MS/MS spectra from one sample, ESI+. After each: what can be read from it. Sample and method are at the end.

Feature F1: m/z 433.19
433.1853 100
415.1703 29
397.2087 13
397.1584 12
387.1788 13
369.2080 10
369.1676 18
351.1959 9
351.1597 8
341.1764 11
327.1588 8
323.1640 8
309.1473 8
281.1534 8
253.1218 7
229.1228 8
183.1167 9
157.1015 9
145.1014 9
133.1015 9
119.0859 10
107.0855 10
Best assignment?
Small ions: 157.1015 C12H13+, 145.1014 C11H13+, 133.1015 C10H13+, 119.0859 C9H11+, 107.0855 C8H11+. RT = 395 s

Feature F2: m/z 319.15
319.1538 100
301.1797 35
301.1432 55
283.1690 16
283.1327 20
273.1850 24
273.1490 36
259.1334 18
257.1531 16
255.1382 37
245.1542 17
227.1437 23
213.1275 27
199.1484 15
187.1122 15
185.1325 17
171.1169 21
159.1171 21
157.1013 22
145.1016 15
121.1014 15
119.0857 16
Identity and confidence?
Small ions: 159.1171 C12H15+, 157.1013 C12H13+, 121.1014 C9H13+, 119.0857 C9H11+. RT = 387 s

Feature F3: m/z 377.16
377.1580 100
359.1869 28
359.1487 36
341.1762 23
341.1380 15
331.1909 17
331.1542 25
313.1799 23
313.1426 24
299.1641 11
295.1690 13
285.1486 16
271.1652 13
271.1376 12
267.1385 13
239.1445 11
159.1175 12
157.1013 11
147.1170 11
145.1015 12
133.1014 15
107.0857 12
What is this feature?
Small ions: 159.1175 C12H15+, 157.1013 C12H13+, 147.1170 C11H15+, 145.1015 C11H13+, 133.1014 C10H13+, 107.0857 C8H11+. RT = 390 s

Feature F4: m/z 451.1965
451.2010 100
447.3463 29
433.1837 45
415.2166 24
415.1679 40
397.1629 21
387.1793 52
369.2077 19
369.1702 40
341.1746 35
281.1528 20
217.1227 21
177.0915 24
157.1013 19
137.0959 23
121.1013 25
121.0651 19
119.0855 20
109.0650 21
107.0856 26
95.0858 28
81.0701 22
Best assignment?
Small ions: 157.1013 C12H13+, 137.0959 C9H13O+, 121.1013 C9H13+, 121.0651 C8H9O+, 119.0855 C9H11+, 109.0650 C7H9O+, 107.0856 C8H11+, 95.0858 C7H11+, 81.0701 C6H9+. RT = 387 s

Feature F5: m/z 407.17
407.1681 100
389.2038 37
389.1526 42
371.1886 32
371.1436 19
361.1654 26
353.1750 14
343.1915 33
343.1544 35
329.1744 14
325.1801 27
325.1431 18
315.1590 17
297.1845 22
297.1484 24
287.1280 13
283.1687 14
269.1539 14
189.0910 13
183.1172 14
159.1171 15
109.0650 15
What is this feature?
Small ions: 159.1171 C12H15+, 109.0650 C7H9O+. RT = 390 s

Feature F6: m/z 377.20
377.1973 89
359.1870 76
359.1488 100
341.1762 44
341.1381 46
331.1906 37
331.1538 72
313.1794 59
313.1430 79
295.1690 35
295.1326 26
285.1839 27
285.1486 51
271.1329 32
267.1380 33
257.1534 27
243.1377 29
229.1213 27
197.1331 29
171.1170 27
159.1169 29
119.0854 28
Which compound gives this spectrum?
Reads as calcium adduct ion (CaC17H36NO3Cl+). RT = 385 s

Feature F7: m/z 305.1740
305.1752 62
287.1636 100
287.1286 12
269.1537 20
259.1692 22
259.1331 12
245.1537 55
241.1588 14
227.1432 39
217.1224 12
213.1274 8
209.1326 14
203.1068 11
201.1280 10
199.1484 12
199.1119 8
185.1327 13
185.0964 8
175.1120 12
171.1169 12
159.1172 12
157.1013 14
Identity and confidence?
Small ions: 171.1169 C13H15+, 159.1172 C12H15+, 157.1013 C12H13+. RT = 396 s

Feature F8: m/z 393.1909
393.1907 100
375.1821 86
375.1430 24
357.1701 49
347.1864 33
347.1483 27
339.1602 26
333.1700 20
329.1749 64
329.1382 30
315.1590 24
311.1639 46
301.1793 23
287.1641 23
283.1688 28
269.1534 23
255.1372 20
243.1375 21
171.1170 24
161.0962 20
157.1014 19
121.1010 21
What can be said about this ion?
Small ions: 171.1170 C13H15+, 157.1014 C12H13+, 121.1010 C9H13+. RT = 396 s

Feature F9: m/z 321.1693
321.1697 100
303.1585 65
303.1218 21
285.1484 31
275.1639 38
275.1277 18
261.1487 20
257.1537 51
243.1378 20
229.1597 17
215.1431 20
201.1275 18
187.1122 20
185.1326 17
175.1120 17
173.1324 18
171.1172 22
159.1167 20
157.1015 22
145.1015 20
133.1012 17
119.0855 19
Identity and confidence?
Small ions: 173.1324 C13H17+, 171.1172 C13H15+, 159.1167 C12H15+, 157.1015 C12H13+, 145.1015 C11H13+, 133.1012 C10H13+, 119.0855 C9H11+. RT = 383 s

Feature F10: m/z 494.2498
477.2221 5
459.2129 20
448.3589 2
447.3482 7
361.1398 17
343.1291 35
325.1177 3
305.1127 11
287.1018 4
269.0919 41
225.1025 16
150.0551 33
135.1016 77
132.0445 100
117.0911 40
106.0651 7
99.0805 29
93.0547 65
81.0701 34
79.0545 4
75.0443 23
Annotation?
Small ions: 135.1016 C6H15O3+, 117.0911 C6H13O2+, 106.0651 C7H8N+, 99.0805 C6H11O+, 93.0547 C3H9O3+, 81.0701 C6H9+, 75.0443 C3H7O2+. RT = 398 s

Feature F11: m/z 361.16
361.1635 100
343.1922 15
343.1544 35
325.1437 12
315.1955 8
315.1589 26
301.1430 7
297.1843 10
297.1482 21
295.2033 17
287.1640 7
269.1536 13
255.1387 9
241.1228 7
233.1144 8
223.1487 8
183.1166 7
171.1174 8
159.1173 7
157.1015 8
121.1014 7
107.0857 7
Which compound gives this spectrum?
Small ions: 171.1174 C13H15+, 159.1173 C12H15+, 157.1015 C12H13+, 121.1014 C9H13+, 107.0857 C8H11+. RT = 400 s

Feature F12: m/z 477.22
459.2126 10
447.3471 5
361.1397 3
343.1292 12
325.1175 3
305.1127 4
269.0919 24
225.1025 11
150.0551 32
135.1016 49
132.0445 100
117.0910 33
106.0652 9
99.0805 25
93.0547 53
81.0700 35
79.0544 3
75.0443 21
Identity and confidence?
Small ions: 135.1016 C6H15O3+, 117.0910 C6H13O2+, 106.0652 C7H8N+, 99.0805 C6H11O+, 93.0547 C3H9O3+, 81.0700 C6H9+, 75.0443 C3H7O2+. RT = 398 s

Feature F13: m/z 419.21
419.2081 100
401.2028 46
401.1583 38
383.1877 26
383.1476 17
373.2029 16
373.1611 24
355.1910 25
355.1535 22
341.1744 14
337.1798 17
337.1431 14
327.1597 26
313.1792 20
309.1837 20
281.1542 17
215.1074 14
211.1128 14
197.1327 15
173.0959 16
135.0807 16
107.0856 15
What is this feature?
Small ions: 173.0959 C12H13O+, 135.0807 C9H11O+, 107.0856 C8H11+. RT = 397 s

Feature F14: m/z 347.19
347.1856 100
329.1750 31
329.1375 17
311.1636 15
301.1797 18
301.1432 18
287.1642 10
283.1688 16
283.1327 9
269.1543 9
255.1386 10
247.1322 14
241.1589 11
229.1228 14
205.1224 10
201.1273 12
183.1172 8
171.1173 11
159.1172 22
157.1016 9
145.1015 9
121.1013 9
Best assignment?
Small ions: 171.1173 C13H15+, 159.1172 C12H15+, 157.1016 C12H13+, 145.1015 C11H13+, 121.1013 C9H13+. RT = 389 s

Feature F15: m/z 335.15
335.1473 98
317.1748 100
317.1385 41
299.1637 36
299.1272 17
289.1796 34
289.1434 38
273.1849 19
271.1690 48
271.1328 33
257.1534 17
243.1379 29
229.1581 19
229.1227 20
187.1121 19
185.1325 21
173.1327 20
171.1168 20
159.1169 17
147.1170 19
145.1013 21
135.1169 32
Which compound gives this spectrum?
Small ions: 173.1327 C13H17+, 171.1168 C13H15+, 159.1169 C12H15+, 147.1170 C11H15+, 145.1013 C11H13+, 135.1169 C10H15+. RT = 388 s

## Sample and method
Source given for the study: environmental samples
Mass spectrometer: Q Exactive
Latitude and longitude as deposited: 34.85 N, 121.46 W
Extract: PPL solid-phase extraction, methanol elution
Material: seawater dissolved organic matter
Method: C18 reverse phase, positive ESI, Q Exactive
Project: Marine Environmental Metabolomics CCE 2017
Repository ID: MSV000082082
